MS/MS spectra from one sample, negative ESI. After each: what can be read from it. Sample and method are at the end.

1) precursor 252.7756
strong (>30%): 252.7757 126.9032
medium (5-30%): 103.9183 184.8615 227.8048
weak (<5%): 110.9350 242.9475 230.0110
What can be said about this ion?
Likely inorganic or metal-containing ion. Estimated probability 0.80. RT = 1078 s Energy setting: 25.

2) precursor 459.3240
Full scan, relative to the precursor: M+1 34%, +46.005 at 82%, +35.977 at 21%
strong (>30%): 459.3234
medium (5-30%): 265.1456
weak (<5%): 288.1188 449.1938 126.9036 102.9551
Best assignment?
Tentative composition C32H43O2-. Another ion of the same compound would help confirm this. RT = 1078 s Energy setting: 25.

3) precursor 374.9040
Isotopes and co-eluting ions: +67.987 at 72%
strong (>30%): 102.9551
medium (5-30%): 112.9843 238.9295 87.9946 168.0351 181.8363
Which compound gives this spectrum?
Reads as salt cluster ion (C5H5O10ClNa5-). A better scan would help confirm this. Estimated probability 0.95. RT = 1078 s Energy setting: 25.

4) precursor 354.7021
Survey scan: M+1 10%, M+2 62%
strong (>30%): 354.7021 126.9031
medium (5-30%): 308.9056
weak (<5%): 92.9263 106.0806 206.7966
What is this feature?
Likely inorganic or metal-containing ion. Estimated probability 0.80. RT = 1079 s Energy setting: 25.

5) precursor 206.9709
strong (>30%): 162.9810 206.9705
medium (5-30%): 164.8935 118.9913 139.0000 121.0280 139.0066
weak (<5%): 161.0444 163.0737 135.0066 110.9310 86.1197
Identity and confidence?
Likely inorganic or metal-containing ion. Estimated probability 0.80. RT = 1079 s Energy setting: 25.

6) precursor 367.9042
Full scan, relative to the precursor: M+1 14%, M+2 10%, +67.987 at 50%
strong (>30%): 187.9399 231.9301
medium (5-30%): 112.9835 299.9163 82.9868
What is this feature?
Likely inorganic or metal-containing ion. Estimated probability 0.80. RT = 1079 s Energy setting: 25.

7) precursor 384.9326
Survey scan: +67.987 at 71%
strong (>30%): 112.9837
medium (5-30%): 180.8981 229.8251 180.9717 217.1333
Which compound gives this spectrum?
Likely inorganic or metal-containing ion. Estimated probability 0.65. RT = 1079 s Energy setting: 25.

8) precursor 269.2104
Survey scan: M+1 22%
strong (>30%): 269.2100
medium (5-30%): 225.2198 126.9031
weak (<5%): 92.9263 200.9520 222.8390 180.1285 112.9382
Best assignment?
Tentative composition C16H29O3-. A better scan would help confirm this. RT = 1080 s Energy setting: 25.

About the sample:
Organism or sample type: Mus musculus
MS platform: Thermo Q Exactive Plus Orbitrap
Run details: treatment: normal diet; genotype: wild type; material: liver; method: negative mode, reversed phase C18; time: 16 weeks; chromatography: Reversed phase; ACQUITY UPLC CSH C18 (100 x 2.1mm,1.7um)
Data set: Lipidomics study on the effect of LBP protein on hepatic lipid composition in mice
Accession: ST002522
